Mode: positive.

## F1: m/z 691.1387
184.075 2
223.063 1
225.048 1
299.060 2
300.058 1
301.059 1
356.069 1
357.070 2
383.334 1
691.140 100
Likely inorganic or metal-containing ion. This scan alone may not settle the call. It comes off at 9.2 min.

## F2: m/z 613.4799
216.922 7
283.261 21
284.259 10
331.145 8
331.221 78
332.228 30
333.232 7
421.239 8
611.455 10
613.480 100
Tentative composition C37H66NaO5+. Another ion of the same compound would help confirm this. It comes off at 9.7 min.
Peak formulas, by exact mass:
- 283.261: C18H35O2+
- 331.221: C19H32NaO3+
- 613.480: C37H66NaO5+ precursor

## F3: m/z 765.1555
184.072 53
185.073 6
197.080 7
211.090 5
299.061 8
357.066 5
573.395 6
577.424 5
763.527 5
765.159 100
Likely siloxane background ion. This scan alone may not settle the call. It comes off at 9.6 min.

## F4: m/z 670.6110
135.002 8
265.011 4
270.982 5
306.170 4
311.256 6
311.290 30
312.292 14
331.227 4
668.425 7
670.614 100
Tentative composition C44H80NO3+. This scan alone may not settle the call. It comes off at 11.4 min.

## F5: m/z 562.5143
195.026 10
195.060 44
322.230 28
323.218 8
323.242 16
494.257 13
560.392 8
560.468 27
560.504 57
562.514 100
Tentative composition C36H68NO3+. This scan alone may not settle the call. It comes off at 9.6 min.

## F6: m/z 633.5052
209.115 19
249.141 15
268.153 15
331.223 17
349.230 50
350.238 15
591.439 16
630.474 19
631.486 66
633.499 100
The ion is C37H70NaO6+. This scan alone may not settle the call. It comes off at 9.3 min.

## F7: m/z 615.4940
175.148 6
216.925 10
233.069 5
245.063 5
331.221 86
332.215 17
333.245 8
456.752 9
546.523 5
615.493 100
Tentative composition C37H68NaO5+. It comes off at 10.1 min.
Peak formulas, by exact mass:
- 175.148: C13H19+
- 331.221: C19H32NaO3+
- 615.493: C37H68NaO5+ precursor

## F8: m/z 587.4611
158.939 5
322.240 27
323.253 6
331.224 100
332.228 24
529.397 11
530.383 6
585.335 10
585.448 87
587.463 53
Ion C35H64NaO5+, likely [M+Na]+ of C35H64O5; structure open. It comes off at 9.7 min.

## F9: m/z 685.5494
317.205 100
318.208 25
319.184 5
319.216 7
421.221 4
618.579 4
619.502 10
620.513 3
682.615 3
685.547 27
Tentative composition C45H74NaO3+. This scan alone may not settle the call. Some main peaks are unassigned, so the spectrum may be mixed. It comes off at 10.9 min.

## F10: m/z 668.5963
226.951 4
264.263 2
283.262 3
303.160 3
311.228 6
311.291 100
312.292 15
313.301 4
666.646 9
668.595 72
Tentative composition C44H78NO3+. This scan alone may not settle the call. It comes off at 10.6 min.
Peak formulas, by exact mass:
- 311.291: C20H39O2+
- 668.595: C44H78NO3+ precursor

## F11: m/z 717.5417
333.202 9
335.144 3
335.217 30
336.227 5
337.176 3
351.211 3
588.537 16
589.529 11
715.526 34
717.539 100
Candidate ion formulas, none certain: C39H77N2O7S+, score 0.08. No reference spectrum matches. It comes off at 10.0 min.

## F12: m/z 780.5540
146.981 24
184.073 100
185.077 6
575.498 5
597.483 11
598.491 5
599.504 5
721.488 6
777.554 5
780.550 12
Tentative composition C42H80NNaO8P+. It comes off at 9.3 min.
Peak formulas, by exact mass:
- 146.981: C2H5NaO4P+
- 599.504: C39H67O4+
- 780.550: C42H80NNaO8P+ precursor

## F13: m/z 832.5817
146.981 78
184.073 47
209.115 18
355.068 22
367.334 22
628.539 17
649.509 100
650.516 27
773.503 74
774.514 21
Probably PC 40:7, C48H82NO8P, as [M+H]+. It comes off at 9.3 min.
Peak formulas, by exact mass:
- 184.073: C5H15NO4P+
- 209.115: C12H17O3+
- 367.334: C27H43+
- 773.503: C45H74O8P+ (C3H9N lost)
- 774.514: C45H75O8P+•

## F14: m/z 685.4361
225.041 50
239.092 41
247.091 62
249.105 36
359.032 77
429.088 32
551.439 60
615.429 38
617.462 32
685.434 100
Likely siloxane background ion. This scan alone may not settle the call. It comes off at 10.4 min.

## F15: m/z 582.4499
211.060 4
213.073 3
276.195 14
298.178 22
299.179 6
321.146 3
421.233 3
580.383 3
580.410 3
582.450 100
Ion C35H61NNaO4+, likely [M+Na]+ of C35H61NO4; structure open. This scan alone may not settle the call. It comes off at 9.1 min.
Peak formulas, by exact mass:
- 276.195: C17H26NO2+
- 582.450: C35H61NNaO4+ precursor

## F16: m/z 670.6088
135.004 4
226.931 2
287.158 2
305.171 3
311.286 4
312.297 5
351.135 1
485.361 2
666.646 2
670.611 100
Tentative composition C44H80NO3+. This scan alone may not settle the call. It comes off at 11.4 min.

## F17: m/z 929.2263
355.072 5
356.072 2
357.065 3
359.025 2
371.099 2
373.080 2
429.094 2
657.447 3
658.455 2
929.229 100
Likely siloxane background ion. This scan alone may not settle the call. It comes off at 9.8 min.

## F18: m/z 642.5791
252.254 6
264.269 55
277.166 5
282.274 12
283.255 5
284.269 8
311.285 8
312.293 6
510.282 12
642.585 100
Probably Cer 42:5;O2, C42H75NO3, as [M+H]+. It comes off at 10.7 min.
Peak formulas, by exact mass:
- 264.269: C18H34N+
- 642.585: C42H76NO3+ precursor

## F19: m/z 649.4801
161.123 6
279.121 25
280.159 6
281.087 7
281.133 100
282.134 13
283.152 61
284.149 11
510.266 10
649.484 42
Candidate ion formulas, none certain: C34H69N2O7S+, score 0.08. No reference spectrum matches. It comes off at 10.6 min.

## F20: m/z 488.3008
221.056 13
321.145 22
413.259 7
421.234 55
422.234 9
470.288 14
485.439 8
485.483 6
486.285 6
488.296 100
Ion C26H43NNaO6+, likely [M+Na]+ of C26H43NO6; structure open. Likely class: Steroids and steroid derivatives. It comes off at 11.0 min.
Structure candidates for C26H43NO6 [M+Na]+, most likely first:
- 10% CC(CCC(=O)NCC(=O)O)C1CCC2C3CC(O)C4CC(O)CCC4(C)C3CC(O)C12C
- 9% CC(CCC(=O)NCC(=O)O)C1CCC2C3(O)CCC4CC(O)CCC4(C)C3CC(O)C12C
- 5% CC(CCC(=O)NCC(=O)O)C1CCC2C3CC(O)C4(O)CC(O)CCC4(C)C3CCC12C
- 76% something else
Peak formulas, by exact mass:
- 470.288: C26H41NNaO5+ (H2O lost)
- 488.296: C26H43NNaO6+ precursor

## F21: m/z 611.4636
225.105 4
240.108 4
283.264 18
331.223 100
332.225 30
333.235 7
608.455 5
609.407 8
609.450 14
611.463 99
Tentative composition C37H64NaO5+. It comes off at 9.4 min.
Peak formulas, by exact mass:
- 283.264: C18H35O2+
- 611.463: C37H64NaO5+ precursor

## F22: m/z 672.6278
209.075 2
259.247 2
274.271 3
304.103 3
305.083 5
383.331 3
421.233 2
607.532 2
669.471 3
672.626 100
Tentative composition C42H83NNaO3+. Another ion of the same compound would help confirm this. It comes off at 9.6 min.

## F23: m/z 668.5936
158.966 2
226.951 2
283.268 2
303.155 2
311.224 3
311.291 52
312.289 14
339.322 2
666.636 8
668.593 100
A weak lead: Cer 44:6;O2, C44H77NO3, [M+H]+. This scan alone may not settle the call. It comes off at 10.7 min.
Peak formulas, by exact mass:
- 311.291: C20H39O2+
- 312.289: C19H38NO2+
- 668.593: C44H78NO3+ precursor

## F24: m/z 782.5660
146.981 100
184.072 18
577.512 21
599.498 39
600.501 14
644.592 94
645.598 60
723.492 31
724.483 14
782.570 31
Tentative composition C42H82NNaO8P+. Likely class: Glycerophospholipids. It comes off at 11.5 min.
Peak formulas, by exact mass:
- 146.981: C2H5NaO4P+
- 644.592: C40H79NNaO3+
- 723.492: C39H73NaO8P+ (C3H9N lost)
- 724.483: C38H72NNaO8P+ (C4H10 lost)
- 782.570: C42H82NNaO8P+ precursor

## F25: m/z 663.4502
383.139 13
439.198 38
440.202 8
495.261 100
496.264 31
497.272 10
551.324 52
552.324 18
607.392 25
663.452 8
[M+H]+ of C42H63O4P, probably Tris(2,4-di-tert-butylphenyl)phosphate, CC(C)(C)c1ccc(OP(=O)(Oc2ccc(C(C)(C)C)cc2C(C)(C)C)Oc2ccc(C(C)(C)C)cc2C(C)(C)C)c(C(C)(C)C)c1. Likely class: Organic phosphoric acids and derivatives. It comes off at 9.9 min.
Structure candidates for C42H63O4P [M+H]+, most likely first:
- 84% Tris(2,4-di-tert-butylphenyl)phosphate, CC(C)(C)c1ccc(OP(=O)(Oc2ccc(C(C)(C)C)cc2C(C)(C)C)Oc2ccc(C(C)(C)C)cc2C(C)(C)C)c(C(C)(C)C)c1
- 16% something else
Peak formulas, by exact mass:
- 383.139: C22H24O4P+
- 495.261: C30H40O4P+
- 551.324: C34H48O4P+
- 607.392: C38H56O4P+ (C4H8 lost)
- 663.452: C42H64O4P+ precursor

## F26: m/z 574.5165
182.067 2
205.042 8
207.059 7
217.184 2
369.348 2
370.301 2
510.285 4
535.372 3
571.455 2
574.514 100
The ion is C35H69NNaO3+. Another ion of the same compound would help confirm this. It comes off at 9.6 min.

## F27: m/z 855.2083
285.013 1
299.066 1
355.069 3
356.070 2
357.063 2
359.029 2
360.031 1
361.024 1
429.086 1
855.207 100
Tentative composition C42H40NaO18+. This scan alone may not settle the call. It comes off at 9.4 min.
Peak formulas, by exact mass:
- 299.066: C18H12NaO3+
- 356.070: C13H17NaO10+•
- 855.207: C42H40NaO18+ precursor

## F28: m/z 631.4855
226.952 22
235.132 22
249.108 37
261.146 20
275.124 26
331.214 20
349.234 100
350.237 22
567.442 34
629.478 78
Tentative composition C37H68NaO6+. It comes off at 9.1 min.
Peak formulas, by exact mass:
- 235.132: C14H19O3+
- 249.108: C12H18NaO4+
- 261.146: C14H22NaO3+
- 275.124: C14H20NaO4+

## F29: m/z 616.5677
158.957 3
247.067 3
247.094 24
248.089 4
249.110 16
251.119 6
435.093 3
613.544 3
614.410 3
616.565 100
Tentative composition C40H74NO3+. This scan alone may not settle the call. It comes off at 10.6 min.

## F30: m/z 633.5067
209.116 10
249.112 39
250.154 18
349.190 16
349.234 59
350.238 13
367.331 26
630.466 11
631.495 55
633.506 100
Tentative composition C39H69O6+. This scan alone may not settle the call. It comes off at 9.2 min.

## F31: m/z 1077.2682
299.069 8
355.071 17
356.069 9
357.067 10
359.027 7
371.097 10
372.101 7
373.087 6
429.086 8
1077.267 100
Likely siloxane background ion. It comes off at 10.9 min.

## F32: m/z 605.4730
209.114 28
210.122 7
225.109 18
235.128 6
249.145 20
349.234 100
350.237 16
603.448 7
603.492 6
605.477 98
Tentative composition C35H66NaO6+. It comes off at 9.1 min.
Peak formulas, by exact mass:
- 209.114: C10H18NaO3+
- 225.109: C10H18NaO4+
- 235.128: C12H20NaO3+
- 249.145: C13H22NaO3+
- 349.234: C19H34NaO4+
- 605.477: C35H66NaO6+ precursor

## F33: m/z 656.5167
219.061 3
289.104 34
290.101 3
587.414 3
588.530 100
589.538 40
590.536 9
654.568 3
Likely inorganic or metal-containing ion. It comes off at 9.9 min.

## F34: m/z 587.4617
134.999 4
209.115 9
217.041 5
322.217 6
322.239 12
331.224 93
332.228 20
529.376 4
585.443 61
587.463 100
Ion C35H64NaO5+, likely [M+Na]+ of C35H64O5; structure open. It comes off at 9.7 min.
Peak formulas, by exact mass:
- 331.224: C19H32NaO3+
- 587.463: C35H64NaO5+ precursor

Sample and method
Source given for the study: animalia
Instrument: maXis
Preparation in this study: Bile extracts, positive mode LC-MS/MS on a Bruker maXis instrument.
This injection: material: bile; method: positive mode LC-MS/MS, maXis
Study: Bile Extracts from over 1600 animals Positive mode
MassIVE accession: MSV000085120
